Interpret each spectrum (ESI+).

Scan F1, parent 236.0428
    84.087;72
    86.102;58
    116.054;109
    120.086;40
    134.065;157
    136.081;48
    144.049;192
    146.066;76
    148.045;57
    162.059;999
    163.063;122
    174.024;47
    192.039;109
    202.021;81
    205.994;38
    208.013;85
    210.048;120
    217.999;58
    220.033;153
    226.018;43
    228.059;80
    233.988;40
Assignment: Candidate ion formulas, none certain: C8H14NO3S2+ (score 0.18, explains 52%). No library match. RT = 2.6 min

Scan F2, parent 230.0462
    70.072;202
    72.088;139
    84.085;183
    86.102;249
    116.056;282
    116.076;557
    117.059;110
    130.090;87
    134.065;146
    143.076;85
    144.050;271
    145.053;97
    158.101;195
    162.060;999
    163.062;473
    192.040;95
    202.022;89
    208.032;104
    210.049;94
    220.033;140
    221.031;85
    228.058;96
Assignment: Ion formula probably C7H13NNaO4S+. Another ion of the same compound would help confirm this. Much of the strong signal is not assigned to this ion. RT = 2.6 min

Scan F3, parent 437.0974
    162.060;350
    163.063;43
    190.054;57
    208.064;65
    230.046;999 [C12H8NO4+]
    231.049;124
    246.011;38
    264.022;89
    282.032;194
Assignment: Ion formula probably C20H18N2NaO8+. Estimated probability 0.87. RT = 2.6 min

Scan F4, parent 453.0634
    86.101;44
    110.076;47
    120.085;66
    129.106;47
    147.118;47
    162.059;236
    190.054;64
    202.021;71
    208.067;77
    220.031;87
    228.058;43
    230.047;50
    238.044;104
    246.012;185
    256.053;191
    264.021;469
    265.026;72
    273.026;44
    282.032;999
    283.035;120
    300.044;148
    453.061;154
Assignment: Candidate ion formulas, none certain: C18H17N2O10S+ (score 0.10, explains 91%). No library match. RT = 2.7 min

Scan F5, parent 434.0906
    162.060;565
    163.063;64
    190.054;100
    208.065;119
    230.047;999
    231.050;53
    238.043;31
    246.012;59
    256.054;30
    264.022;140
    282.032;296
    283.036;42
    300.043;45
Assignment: Candidate ion formulas, none certain: C15H20N3O10S+ (score 0.09, explains 100%). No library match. RT = 2.7 min

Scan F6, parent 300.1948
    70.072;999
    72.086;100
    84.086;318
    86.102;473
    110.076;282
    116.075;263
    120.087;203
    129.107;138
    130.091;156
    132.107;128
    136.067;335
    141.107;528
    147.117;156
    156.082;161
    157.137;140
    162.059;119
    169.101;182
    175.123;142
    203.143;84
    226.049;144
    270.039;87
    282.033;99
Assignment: Ion formula probably C14H26N3O4+. This scan alone may not settle the call. Much of the strong signal is not assigned to this ion. RT = 2.7 min

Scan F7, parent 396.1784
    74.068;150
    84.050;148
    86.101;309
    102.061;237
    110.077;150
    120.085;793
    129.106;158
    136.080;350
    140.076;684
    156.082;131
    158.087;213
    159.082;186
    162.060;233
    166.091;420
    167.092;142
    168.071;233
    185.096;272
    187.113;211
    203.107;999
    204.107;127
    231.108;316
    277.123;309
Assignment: C18H26N3O7+; most likely C18H25N3O7 as [M+H]+. No structure assigned. RT = 2.7 min

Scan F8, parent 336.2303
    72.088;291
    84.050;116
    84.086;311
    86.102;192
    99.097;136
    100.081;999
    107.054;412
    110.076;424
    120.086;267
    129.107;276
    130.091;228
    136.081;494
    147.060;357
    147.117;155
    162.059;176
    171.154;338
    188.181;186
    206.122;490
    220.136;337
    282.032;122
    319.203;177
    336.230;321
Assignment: Ion formula probably C18H30N3O3+. This scan alone may not settle the call. Much of the strong signal is not assigned to this ion. RT = 2.8 min

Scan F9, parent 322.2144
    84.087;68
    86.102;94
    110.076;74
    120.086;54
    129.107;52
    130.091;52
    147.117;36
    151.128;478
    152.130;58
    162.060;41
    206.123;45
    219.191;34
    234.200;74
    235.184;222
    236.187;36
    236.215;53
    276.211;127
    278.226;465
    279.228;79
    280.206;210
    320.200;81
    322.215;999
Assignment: Losses from the precursor: C2H2O to 280.206, CO2 to 278.226, CH2O2 to 276.211, C3H2O3 to 236.215. No formula scored well. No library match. RT = 2.8 min

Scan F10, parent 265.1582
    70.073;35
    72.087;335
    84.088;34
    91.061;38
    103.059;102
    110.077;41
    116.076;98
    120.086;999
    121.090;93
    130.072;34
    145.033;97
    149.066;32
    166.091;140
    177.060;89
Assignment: C14H21N2O3+; most likely C14H20N2O3 as [M+H]+. No structure assigned. Much of the strong signal is not assigned to this ion. RT = 2.8 min

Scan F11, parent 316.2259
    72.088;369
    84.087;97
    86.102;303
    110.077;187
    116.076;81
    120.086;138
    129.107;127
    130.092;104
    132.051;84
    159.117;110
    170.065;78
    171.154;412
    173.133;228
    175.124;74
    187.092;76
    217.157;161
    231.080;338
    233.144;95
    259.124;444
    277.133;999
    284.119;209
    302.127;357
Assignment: Ion formula probably C15H30N3O4+. This scan alone may not settle the call. Much of the strong signal is not assigned to this ion. RT = 2.8 min

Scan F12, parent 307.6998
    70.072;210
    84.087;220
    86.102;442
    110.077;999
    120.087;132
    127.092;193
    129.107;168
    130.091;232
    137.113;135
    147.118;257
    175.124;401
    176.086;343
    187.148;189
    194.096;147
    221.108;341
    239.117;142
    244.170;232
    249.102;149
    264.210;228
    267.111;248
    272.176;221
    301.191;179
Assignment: No formula scored well. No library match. RT = 2.8 min

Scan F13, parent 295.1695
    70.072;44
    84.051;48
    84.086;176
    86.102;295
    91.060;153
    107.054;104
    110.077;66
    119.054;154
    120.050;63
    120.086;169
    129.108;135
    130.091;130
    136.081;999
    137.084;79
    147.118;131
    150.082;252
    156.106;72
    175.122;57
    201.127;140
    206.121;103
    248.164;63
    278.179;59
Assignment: Ion formula probably C15H23N2O4+. This scan alone may not settle the call. Much of the strong signal is not assigned to this ion. RT = 2.8 min

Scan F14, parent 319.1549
    84.087;72
    86.103;255
    110.077;117
    114.096;57
    120.086;85
    130.091;54
    132.050;64
    136.082;84
    140.087;56
    143.123;141
    147.119;53
    150.061;124
    159.118;168
    231.081;298
    233.144;97
    259.123;336
    277.134;999 [C13H17N4O3+ loss of CH2N2]
    278.135;103
    278.226;57
    284.118;175 [C14H14N5O2+ loss of H2O + NH3]
    302.128;303 [C14H16N5O3+ loss of NH3]
    303.135;51
Assignment: Ion formula probably C14H19N6O3+. This scan alone may not settle the call. Estimated probability 0.72. RT = 2.9 min

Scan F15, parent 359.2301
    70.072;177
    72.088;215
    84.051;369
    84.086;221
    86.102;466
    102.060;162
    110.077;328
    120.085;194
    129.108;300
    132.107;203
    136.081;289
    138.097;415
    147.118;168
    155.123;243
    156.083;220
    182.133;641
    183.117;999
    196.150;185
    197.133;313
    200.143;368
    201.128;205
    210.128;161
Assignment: Tentatively Gln-Val-Leu, CC(C)CC(NC(=O)C(NC(=O)C(N)CCC(N)=O)C(C)C)C(=O)O or a related isomer (C16H30N4O5, [M+H]+). Much of the strong signal is not assigned to this ion. RT = 2.9 min

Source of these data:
Organism: Mus musculus
Mass spectrometer: impact
Infection phase: post
Time: day 3 post-infection
Treatment: Trypanosoma cruzi infection (CL+Luc)
Extract: 50% methanol
Health: Chagas disease (infected)
Latitude and longitude as deposited: 32.84 N, 117.26 W
Material: feces
Method: LC-MS C18 positive ESI, maXis Impact
